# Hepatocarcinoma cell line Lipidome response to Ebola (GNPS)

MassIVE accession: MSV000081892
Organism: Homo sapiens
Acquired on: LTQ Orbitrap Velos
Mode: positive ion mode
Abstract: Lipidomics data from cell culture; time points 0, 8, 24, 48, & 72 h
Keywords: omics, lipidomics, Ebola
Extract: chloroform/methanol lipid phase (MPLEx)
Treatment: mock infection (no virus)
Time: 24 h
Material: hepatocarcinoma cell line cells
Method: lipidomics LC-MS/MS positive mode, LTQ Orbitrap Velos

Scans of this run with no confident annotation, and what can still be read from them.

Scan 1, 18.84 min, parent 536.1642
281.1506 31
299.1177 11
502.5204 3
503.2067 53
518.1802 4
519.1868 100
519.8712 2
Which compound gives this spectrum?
Likely siloxane background ion. This scan alone may not settle the call.

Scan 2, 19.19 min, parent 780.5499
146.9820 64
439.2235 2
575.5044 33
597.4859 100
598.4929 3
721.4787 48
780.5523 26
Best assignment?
Mass differences fit C3H9N to 721.4787. Fragment formulas: 721.4787 C39H71NaO8P+, 575.5044 C37H67O4+, 146.9820 C2H5NaO4P+. Likely formula C42H80NO8P ([M+Na]+, ion C42H80NNaO8P+). Likely class: Glycerophospholipids.

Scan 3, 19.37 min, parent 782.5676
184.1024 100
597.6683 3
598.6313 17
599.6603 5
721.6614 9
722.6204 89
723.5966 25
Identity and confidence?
Best ion formula, uncertain: C44H81NO8P+. This scan alone may not settle the call.

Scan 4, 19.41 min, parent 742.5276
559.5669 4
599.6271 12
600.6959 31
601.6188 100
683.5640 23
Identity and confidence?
Ion formula C41H75NO8P+; adduct and structure open. What was isolated is the M+2 isotope of that ion.

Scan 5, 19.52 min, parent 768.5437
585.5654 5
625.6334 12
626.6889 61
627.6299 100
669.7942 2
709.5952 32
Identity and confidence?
Ion formula C43H77NO8P+; adduct and structure open. What was isolated is the M+2 isotope of that ion.

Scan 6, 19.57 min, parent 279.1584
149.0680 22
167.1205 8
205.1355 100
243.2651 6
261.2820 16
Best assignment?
Ion formula C16H23O4+; adduct and structure open. This scan alone may not settle the call. Much of the strong signal is not assigned to this ion.

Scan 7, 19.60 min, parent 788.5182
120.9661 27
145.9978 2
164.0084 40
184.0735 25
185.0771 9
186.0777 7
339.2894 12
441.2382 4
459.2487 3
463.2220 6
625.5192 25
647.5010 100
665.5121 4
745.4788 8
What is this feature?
Mass differences fit C2H8NO4P to 647.5010. Assigned ions: 625.5192 C41H69O4+, 339.2894 C21H39O3+, 164.0084 C2H8NNaO4P+. Best ion formula, uncertain: C43H76NNaO8P+. Likely class: Glycerophospholipids.

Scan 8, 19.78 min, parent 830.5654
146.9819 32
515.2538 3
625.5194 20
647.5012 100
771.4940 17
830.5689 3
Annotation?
Mass differences fit C3H9N to 771.4940. Likely formula C46H82NO8P ([M+Na]+, ion C46H82NNaO8P+).

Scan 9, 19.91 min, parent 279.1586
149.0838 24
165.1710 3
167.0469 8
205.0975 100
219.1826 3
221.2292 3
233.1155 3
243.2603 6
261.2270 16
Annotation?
Ion formula C16H23O4+; adduct and structure open. This scan alone may not settle the call. Much of the strong signal is not assigned to this ion.

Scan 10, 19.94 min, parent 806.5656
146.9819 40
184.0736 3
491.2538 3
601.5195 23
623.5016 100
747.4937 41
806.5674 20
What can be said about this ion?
Mass differences fit C3H9N to 747.4937. Best ion formula, uncertain: C44H82NNaO8P+. Likely class: Glycerophospholipids. This scan alone may not settle the call.

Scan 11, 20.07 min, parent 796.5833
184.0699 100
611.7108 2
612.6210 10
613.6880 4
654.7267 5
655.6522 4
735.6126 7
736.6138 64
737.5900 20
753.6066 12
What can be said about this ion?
Ion formula C45H83NO8P+; adduct and structure open.

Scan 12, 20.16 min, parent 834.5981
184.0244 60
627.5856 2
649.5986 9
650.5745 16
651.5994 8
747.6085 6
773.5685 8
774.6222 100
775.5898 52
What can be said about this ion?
Best ion formula, uncertain: C48H85NO8P+. This scan alone may not settle the call.

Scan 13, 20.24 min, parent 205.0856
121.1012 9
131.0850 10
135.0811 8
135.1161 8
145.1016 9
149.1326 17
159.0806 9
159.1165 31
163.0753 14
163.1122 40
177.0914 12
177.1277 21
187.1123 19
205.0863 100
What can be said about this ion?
Mass differences fit CO to 177.0914, C2H2O to 163.0753, CH2O2 to 159.0806, C2H2O3 to 131.0850. Best ion formula, uncertain: C12H13O3+. The call may need more than this one scan.

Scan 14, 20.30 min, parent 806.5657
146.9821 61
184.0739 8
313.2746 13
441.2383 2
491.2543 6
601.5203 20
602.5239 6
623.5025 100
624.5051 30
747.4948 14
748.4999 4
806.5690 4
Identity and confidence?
Mass differences fit C3H9N to 747.4948. Fragments: 747.4948 C41H73NaO8P+, 601.5203 C39H69O4+, 491.2543 C25H41NaO6P+, 313.2746 C19H37O3+, 146.9821 C2H5NaO4P+. Best ion formula, uncertain: C44H82NNaO8P+. Likely class: Glycerophospholipids.

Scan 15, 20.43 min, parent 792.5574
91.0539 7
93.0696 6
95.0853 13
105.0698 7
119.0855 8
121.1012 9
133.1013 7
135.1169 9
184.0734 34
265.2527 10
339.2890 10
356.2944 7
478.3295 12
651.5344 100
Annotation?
By mass alone: 135.1169 C10H15+, 121.1012 C9H13+, 95.0853 C7H11+.

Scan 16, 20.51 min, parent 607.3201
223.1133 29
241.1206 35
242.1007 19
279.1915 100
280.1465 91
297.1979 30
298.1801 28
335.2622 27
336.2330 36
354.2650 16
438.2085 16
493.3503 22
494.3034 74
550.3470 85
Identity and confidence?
Best ion formula, uncertain: C33H51O6P2+. What was isolated is the M+2 isotope of that ion.

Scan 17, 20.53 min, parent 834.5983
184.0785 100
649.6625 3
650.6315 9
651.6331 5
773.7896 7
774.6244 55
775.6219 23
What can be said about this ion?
Best ion formula, uncertain: C48H85NO8P+. This scan alone may not settle the call. Much of the strong signal is not assigned to this ion.

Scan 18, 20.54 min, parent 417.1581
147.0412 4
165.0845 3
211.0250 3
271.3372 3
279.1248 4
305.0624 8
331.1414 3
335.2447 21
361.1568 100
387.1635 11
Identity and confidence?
Ion formula C19H31O6P2+; adduct and structure open. This scan alone may not settle the call. Much of the strong signal is not assigned to this ion.

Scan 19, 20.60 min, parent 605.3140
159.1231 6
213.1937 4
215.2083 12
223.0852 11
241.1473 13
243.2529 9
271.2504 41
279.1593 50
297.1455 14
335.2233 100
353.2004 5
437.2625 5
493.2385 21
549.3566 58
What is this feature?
Ion formula C33H51O6P2+; adduct and structure open. This scan alone may not settle the call.

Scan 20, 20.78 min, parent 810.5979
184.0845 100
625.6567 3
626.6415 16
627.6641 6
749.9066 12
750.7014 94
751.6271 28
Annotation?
Best ion formula, uncertain: C46H85NO8P+. This scan alone may not settle the call.

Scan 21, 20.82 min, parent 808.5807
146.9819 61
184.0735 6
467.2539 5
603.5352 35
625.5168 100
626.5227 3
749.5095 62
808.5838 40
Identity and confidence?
Mass differences fit C3H9N to 749.5095. Peaks explained: 749.5095 C41H75NaO8P+, 603.5352 C39H71O4+, 146.9819 C2H5NaO4P+. Ion formula C44H84NNaO8P+; adduct and structure open. Likely class: Glycerophospholipids.

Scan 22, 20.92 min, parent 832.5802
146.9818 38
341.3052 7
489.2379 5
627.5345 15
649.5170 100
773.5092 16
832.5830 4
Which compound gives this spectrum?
Mass differences fit C3H9N to 773.5092. Peaks explained: 773.5092 C43H75NaO8P+, 627.5345 C41H71O4+, 146.9818 C2H5NaO4P+. Tentatively the lipid PC 38:4 (C46H84NO8P, [M+Na]+).

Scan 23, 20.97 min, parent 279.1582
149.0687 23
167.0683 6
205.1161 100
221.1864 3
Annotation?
Best ion formula, uncertain: C16H23O4+. This scan alone may not settle the call. Much of the strong signal is not assigned to this ion.

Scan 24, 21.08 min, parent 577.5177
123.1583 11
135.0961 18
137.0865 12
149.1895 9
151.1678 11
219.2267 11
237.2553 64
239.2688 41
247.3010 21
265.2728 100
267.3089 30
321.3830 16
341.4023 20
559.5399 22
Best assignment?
Ion formula C37H69O4+; adduct and structure open. This scan alone may not settle the call. Much of the strong signal is not assigned to this ion.

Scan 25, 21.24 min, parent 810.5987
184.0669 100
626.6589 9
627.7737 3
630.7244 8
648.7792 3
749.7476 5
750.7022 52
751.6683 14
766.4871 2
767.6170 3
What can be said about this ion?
Best ion formula, uncertain: C46H85NO8P+. Much of the strong signal is not assigned to this ion.

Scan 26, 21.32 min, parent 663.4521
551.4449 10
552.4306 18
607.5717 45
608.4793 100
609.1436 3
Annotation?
Ion formula C42H64O4P+; adduct and structure open. This scan alone may not settle the call.

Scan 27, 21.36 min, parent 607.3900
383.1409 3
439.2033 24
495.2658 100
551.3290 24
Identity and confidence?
Mass differences fit C4H8 to 551.3290. Main product ions: 551.3290 C34H48O4P+, 495.2658 C30H40O4P+, 439.2033 C26H32O4P+. Likely formula C38H55O4P ([M+H]+, ion C38H56O4P+). Likely class: Organic phosphoric acids and derivatives.
Possible structures for C38H55O4P [M+H]+ (probability): CC(C)(C)c1ccc(OP(=O)(Oc2ccc(C(C)(C)C)cc2C(C)(C)C)Oc2ccc(C(C)(C)C)cc2C(C)(C)C)cc1 (in silico) 0.16; (2-tert-butylphenyl) bis(2,4-ditert-butylphenyl) phosphate, CC(C)(C)c1ccc(OP(=O)(Oc2ccccc2C(C)(C)C)Oc2ccc(C(C)(C)C)cc2C(C)(C)C)c(C(C)(C)C)c1 0.04; none of these 0.80

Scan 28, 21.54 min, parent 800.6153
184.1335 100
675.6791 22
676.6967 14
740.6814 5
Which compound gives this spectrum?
Likely the lipid PE 40:2 (C45H86NO8P, [M+H]+). This scan alone may not settle the call.

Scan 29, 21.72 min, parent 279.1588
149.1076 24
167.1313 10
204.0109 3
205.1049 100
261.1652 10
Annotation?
Ion formula C16H23O4+; adduct and structure open. This scan alone may not settle the call. Much of the strong signal is not assigned to this ion.
